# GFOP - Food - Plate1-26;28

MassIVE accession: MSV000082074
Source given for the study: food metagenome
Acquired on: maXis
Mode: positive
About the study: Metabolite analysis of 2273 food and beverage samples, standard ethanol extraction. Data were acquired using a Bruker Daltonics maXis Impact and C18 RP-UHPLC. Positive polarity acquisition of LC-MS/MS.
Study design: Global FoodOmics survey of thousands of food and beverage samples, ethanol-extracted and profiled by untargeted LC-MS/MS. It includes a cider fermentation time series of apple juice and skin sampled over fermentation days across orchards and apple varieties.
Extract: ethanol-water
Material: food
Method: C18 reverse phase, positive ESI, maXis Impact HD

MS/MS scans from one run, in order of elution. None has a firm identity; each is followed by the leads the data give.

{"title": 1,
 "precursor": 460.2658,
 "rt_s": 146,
 "ms2": [[124.0867, 920, "C6H10N3+"], [125.0690, 1144, "C6H9N2O+"], [142.0961, 2214, "C6H12N3O+"], [145.0477, 489], [163.0378, 1903, "C9H7O3+"], [280.2006, 9252, "C15H26N3O2+ loss of C6H12O6"], [281.2049, 2110], [298.2119, 9999, "C15H28N3O3+ loss of C6H10O5"], [299.2150, 1271], [460.2714, 592]]}
Interpretation: C21H38N3O8+; most likely C21H37N3O8 as [M+H]+. No structure assigned. (p = 0.73)

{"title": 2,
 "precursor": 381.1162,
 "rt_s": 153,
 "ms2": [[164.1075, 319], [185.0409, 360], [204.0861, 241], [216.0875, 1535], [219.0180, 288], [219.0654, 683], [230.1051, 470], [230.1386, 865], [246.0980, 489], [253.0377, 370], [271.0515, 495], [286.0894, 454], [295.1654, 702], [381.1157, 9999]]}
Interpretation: Ion formula C16H22NaO9+; adduct and structure open. This ion alone may not settle the call.

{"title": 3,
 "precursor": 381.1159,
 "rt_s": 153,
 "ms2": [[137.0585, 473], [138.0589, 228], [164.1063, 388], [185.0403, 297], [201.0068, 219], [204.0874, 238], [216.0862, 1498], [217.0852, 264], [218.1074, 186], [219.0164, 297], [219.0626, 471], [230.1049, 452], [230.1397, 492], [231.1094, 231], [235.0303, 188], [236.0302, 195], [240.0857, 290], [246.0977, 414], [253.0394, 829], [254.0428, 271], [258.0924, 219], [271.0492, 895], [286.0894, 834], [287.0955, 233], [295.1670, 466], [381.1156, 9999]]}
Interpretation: Ion formula C16H22NaO9+; adduct and structure open. This ion alone may not settle the call.

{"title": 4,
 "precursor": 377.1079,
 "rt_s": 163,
 "ms2": [[81.0329, 567, "C5H5O+"], [85.0287, 862, "C4H5O2+"], [87.0082, 421, "C3H3O3+"], [101.0596, 832, "C5H9O2+"], [105.0182, 552, "C3H5O4+"], [109.0272, 642, "C6H5O2+"], [117.0191, 416, "C4H5O4+"], [127.0384, 1765, "C6H7O3+"], [129.0183, 521, "C5H5O4+"], [129.0543, 9999, "C6H9O3+"], [130.0584, 496], [137.0596, 602, "C8H9O2+"], [145.0492, 752, "C6H9O4+"], [159.0275, 1203, "C6H7O5+"], [230.1018, 451], [230.1400, 396], [295.1674, 647]]}
Interpretation: Tentatively Furaneol 4-(6-malonylglucoside), CC1=C(OC2OC(COC(=O)CC(=O)O)C(O)C(O)C2O)C(=O)C(C)O1 or a related isomer (C15H20O11, [M+H]+). (p = 0.53).
Chance of each structure for C15H20O11 [M+H]+: Furaneol 4-(6-malonylglucoside), CC1=C(OC2OC(COC(=O)CC(=O)O)C(O)C(O)C2O)C(=O)C(C)O1: 53%; CC1=C(OC2OC(COC(=O)CC(=O)O)C(O)C(O)C2O)OC(C)C1=O: 5%; none of these: 42%

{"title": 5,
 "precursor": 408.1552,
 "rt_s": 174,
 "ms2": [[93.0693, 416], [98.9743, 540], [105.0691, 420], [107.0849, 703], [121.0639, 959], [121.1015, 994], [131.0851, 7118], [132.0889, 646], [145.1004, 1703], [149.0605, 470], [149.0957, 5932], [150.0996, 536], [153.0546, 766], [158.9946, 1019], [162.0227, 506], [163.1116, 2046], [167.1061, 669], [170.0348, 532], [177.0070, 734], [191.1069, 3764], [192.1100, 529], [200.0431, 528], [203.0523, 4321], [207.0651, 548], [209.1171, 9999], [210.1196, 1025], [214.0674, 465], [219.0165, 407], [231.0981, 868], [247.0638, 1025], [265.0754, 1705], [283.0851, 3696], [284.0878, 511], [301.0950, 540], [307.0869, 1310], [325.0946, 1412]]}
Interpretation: Low-mass fragments fit 121.1015 C9H13+. Candidate ion formulas, none certain: C22H22N3O5+, score 0.19.

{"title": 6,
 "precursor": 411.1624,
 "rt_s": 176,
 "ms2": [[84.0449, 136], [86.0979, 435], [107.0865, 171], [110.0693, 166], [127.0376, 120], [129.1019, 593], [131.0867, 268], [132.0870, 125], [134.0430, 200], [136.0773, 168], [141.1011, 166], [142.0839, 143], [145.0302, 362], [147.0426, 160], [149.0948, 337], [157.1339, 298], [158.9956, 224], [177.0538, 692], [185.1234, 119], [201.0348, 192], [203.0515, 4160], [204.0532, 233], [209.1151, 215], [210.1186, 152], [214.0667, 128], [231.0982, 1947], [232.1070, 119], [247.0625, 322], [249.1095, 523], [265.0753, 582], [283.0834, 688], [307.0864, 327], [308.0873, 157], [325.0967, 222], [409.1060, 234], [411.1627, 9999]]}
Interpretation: Losses from the precursor: C6H10O5 to 249.1095, C6H12O6 to 231.0982. Low-mass fragments fit 86.0979 C5H12N+.

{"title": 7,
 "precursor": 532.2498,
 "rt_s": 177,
 "ms2": [[120.0808, 513, "C8H10N+"], [124.0871, 1859, "C6H10N3+"], [125.0717, 756, "C6H9N2O+"], [140.0681, 640, "C7H10NO2+"], [142.0960, 2834, "C6H12N3O+"], [149.0954, 673, "C10H13O+"], [155.0811, 761, "C7H11N2O2+"], [157.1065, 579], [163.0383, 1235, "C9H7O3+"], [173.0923, 1787, "C7H13N2O3+"], [177.0530, 1357, "C10H9O3+"], [193.0870, 529], [198.1258, 568, "C14H16N+"], [207.1001, 601, "C12H15O3+"], [209.1163, 502, "C12H17O3+"], [214.0681, 816], [216.1335, 690, "C9H18N3O3+"], [220.0963, 645, "C12H14NO3+"], [222.1136, 1969], [244.1279, 1301, "C10H18N3O4+"], [248.1748, 3960, "C14H22N3O+"], [249.1785, 877], [250.1581, 529, "C18H20N+"], [266.1853, 5688, "C14H24N3O2+"], [267.1878, 1439], [283.0921, 546], [284.1965, 9999], [285.2010, 1290], [286.1953, 574], [293.1843, 1914, "C16H25N2O3+"], [294.1929, 739], [296.1599, 839, "C14H22N3O4+"], [307.0952, 463, "C7H19N2O11+"], [357.2113, 1241, "C15H33O9+ loss of C8H5N3O2"], [530.3089, 491], [532.2485, 850, "C23H38N3O11+ precursor"]]}
Interpretation: Best ion formula, uncertain: C23H38N3O11+. (p = 0.60)

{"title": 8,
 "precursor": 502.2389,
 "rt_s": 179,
 "ms2": [[95.0603, 1121, "C5H7N2+"], [112.0865, 2934, "C5H10N3+"], [113.0875, 200], [177.0536, 244], [218.1658, 835], [236.1753, 6938, "C13H22N3O+"], [237.1800, 1300], [254.1860, 9999, "C13H24N3O2+"], [255.1892, 1610], [502.2381, 887, "C22H36N3O10+ precursor"]]}
Interpretation: Best ion formula, uncertain: C22H36N3O10+. (p = 0.50)

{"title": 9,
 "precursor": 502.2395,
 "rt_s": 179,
 "ms2": [[95.0598, 1881, "C5H7N2+"], [112.0860, 4401, "C5H10N3+"], [113.0895, 330], [120.0807, 235], [127.0375, 296], [130.0494, 211], [177.0529, 346], [215.1373, 320], [218.1650, 1225, "C13H20N3+"], [219.1675, 290], [236.1754, 8817, "C13H22N3O+"], [237.1800, 1131], [254.1857, 9999, "C13H24N3O2+"], [255.1881, 1943], [502.2381, 691, "C22H36N3O10+ precursor"]]}
Interpretation: Best ion formula, uncertain: C22H36N3O10+. (p = 0.50)

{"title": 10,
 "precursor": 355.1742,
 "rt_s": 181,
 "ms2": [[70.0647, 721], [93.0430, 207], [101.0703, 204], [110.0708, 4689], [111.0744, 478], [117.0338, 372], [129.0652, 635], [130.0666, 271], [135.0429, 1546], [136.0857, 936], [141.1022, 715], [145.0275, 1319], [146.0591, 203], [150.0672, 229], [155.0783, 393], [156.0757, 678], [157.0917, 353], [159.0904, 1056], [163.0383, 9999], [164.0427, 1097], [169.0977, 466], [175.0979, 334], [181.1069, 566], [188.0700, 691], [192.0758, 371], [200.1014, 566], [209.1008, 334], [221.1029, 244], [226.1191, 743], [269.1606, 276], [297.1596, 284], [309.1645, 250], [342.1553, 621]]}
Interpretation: Low-mass fragments fit 70.0647 C4H8N+. Candidate ion formulas, none certain: C19H23N4O3+, score 0.09.

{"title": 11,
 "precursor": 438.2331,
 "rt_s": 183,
 "ms2": [[88.0751, 274], [97.1007, 457, "C7H13+"], [116.0696, 579, "C5H10NO2+"], [117.0538, 384], [125.0948, 564, "C8H13O+"], [134.0803, 9999, "C5H12NO3+"], [135.0835, 656], [163.0374, 211], [212.1633, 1498, "C12H22NO2+"], [213.1669, 264], [230.1744, 450, "C12H24NO3+"], [234.0555, 229], [238.1436, 410, "C13H20NO3+"], [258.1691, 3786, "C13H24NO4+ loss of C6H12O6"], [259.1721, 727], [276.1797, 6132, "C13H26NO5+ loss of C6H10O5"], [277.1827, 865]]}
Interpretation: Best ion formula, uncertain: C19H36NO10+. (p = 0.82)

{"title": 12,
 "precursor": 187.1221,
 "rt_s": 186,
 "ms2": [[115.0541, 327], [117.0564, 439], [128.0624, 1062], [130.0640, 1389, "C9H8N+ loss of C3H7N"], [131.0727, 223], [141.0669, 269], [142.0654, 446, "C10H8N+ loss of C2H7N"], [143.0719, 9999], [144.0791, 1849, "C10H10N+ loss of C2H5N"], [153.0701, 208], [154.0637, 2463], [155.0718, 2491], [156.0764, 455], [157.0864, 403], [158.0957, 9481, "C11H12N+ loss of CH3N"], [159.0992, 861], [167.0734, 329], [168.0797, 1418], [169.0822, 378], [170.0957, 4016, "C12H12N+ loss of NH3"], [171.0981, 292]]}
Interpretation: [M+H]+ of C12H14N2; best candidate, uncertain: Tetrahydroharman, CC1NCCc2c1[nH]c1ccccc21. (p = 0.63).
Chance of each structure for C12H14N2 [M+H]+: Tetrahydroharman, CC1NCCc2c1[nH]c1ccccc21: 63%; 1-methyl-2,3,4,5-tetrahydro-1H-pyrido[4,3-b]indole, CC1NCCc2[nH]c3ccccc3c21: 6%; none of these: 31%

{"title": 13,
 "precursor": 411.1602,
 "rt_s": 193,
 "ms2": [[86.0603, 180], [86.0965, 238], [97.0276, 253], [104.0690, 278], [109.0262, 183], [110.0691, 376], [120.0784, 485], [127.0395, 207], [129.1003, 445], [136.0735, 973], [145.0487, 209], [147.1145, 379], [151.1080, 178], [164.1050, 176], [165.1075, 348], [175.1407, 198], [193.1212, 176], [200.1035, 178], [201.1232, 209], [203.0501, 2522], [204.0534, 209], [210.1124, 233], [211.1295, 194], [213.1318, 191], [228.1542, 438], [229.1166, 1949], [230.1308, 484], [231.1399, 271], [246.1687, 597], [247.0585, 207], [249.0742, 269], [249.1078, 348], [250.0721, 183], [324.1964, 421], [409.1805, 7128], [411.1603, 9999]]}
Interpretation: Best ion formula, uncertain: C18H28NaO9+. This scan alone may not settle the call.

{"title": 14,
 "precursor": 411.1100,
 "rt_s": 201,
 "ms2": [[69.0329, 956, "C4H5O+"], [70.0646, 444], [81.0331, 520, "C5H5O+"], [85.0276, 4497, "C4H5O2+"], [87.0067, 2790, "C3H3O3+"], [97.0279, 2727, "C5H5O2+"], [99.0428, 1159, "C5H7O2+"], [105.0170, 3444, "C3H5O4+"], [109.0273, 2492, "C6H5O2+"], [115.0381, 546, "C5H7O3+"], [117.0172, 434, "C4H5O4+"], [127.0372, 9999, "C6H7O3+"], [128.0393, 470], [129.0149, 701], [133.1006, 1348, "C10H13+"], [136.0737, 565], [145.0479, 3798, "C6H9O4+"], [146.0516, 432], [147.1144, 501, "C11H15+"], [151.1105, 1813, "C10H15O+"], [153.0170, 511, "C7H5O4+"], [155.0680, 716, "C8H11O3+"], [159.0274, 3125, "C6H7O5+"], [160.0301, 451], [169.1205, 503, "C10H17O2+"], [171.0281, 584, "C7H7O5+"], [175.1111, 444, "C12H15O+"], [189.0383, 1252, "C7H9O6+"], [193.1206, 1293, "C12H17O2+"], [211.1303, 2575, "C12H19O3+ loss of C3H4O10"], [213.0374, 565, "C9H9O6+ loss of C6H14O7"], [228.1579, 599], [231.0488, 2529, "C9H11O7+ loss of C6H12O6"], [249.0589, 1226, "C9H13O8+ loss of C6H10O5"], [409.1449, 1174], [409.1771, 659]]}
Interpretation: Best ion formula, uncertain: C15H23O13+. (p = 0.80).
Chance of each structure for C15H24O14 [M+H-H2O]+: O=C(O)CC(=O)OCC1OC(OC2C(CO)OC(O)C(O)C2O)C(O)C(O)C1O (in silico): 11%; O=C(O)CC(=O)OCC1OC(OCC2OC(O)C(O)C(O)C2O)C(O)C(O)C1O (in silico): 6%; none of these: 83%

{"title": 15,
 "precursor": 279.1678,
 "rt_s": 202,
 "ms2": [[69.0699, 516, "C5H9+"], [86.0954, 9999, "C5H12N+ loss of C10H11NO3"], [91.0548, 1086, "C7H7+ loss of C8H16N2O3"], [98.9740, 671], [103.0539, 428, "C8H7+ loss of C7H16N2O3"], [112.0866, 565], [117.0655, 406, "C4H9N2O2+ loss of C11H14O"], [120.0796, 5527, "C8H10N+ loss of C7H13NO3"], [121.0802, 348], [131.0486, 613, "C9H7O+ loss of C6H16N2O2"], [137.0569, 962], [143.0009, 340], [145.0626, 1244, "C10H9O+ loss of C5H14N2O2"], [149.0191, 525], [149.0560, 348], [158.9962, 375], [166.0832, 1125], [169.0982, 340], [177.0856, 494], [185.1031, 344], [185.1586, 344], [195.0982, 424], [201.0070, 944], [219.0144, 1593], [237.0258, 1350], [253.1579, 428]]}
Interpretation: C15H23N2O3+; most likely C15H22N2O3 as [M+H]+. No structure assigned. (p = 0.89).
Chance of each structure for C15H22N2O3 [M+H]+: H-Ile-Phe, CCC(C)C(N)C(=O)NC(Cc1ccccc1)C(=O)O: 10%; H-Leu-Phe-OH, CC(C)CC(N)C(=O)NC(Cc1ccccc1)C(=O)O: 9%; none of these: 81%

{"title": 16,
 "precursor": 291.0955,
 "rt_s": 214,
 "ms2": [[115.0532, 399], [118.0641, 895, "C8H8N+ loss of C6H7NO5"], [130.0639, 5771, "C9H8N+ loss of C5H7NO5"], [131.0668, 559], [132.0793, 3025, "C9H10N+ loss of C5H5NO5"], [133.0823, 427], [142.0632, 1324, "C10H8N+ loss of C4H7NO5"], [143.0692, 421], [144.0789, 859, "C10H10N+ loss of C4H5NO5"], [146.0586, 2411, "C9H8NO+ loss of C5H7NO4"], [156.0786, 380], [157.0746, 770, "C10H9N2+ loss of C4H6O5"], [158.0807, 851], [159.0900, 9999, "C10H11N2+ loss of C4H4O5"], [160.0745, 682, "C10H10NO+ loss of C4H5NO4"], [160.0922, 886], [167.0580, 381], [169.0727, 269], [170.0582, 3652, "C11H8NO+ loss of C3H7NO4"], [171.0617, 433], [181.0737, 338], [183.0899, 570, "C12H11N2+ loss of C2H4O5"], [184.0734, 1301, "C12H10NO+ loss of C2H5NO4"], [185.0693, 5439, "C11H9N2O+ loss of C3H6O4"], [186.0721, 604], [187.0844, 289], [188.0683, 3137, "C11H10NO2+ loss of C3H5NO3"], [189.0717, 319], [199.0842, 292], [200.0691, 1005, "C12H10NO2+ loss of C2H5NO3"], [201.1008, 669, "C12H13N2O+ loss of C2H2O4"], [227.0799, 2522, "C13H11N2O2+ loss of CH2O2 + H2O"], [228.0813, 278], [231.0740, 218], [245.0900, 1218, "C13H13N2O3+ loss of CH2O2"]]}
Interpretation: [M+H]+ of C14H14N2O5; best candidate, uncertain: Malonyltryptophan, O=C(O)CC(=O)NC(Cc1c[nH]c2ccccc12)C(=O)O. (p = 0.67).
Chance of each structure for C14H14N2O5 [M+H]+: Malonyltryptophan, O=C(O)CC(=O)NC(Cc1c[nH]c2ccccc12)C(=O)O: 67%; none of these: 33%
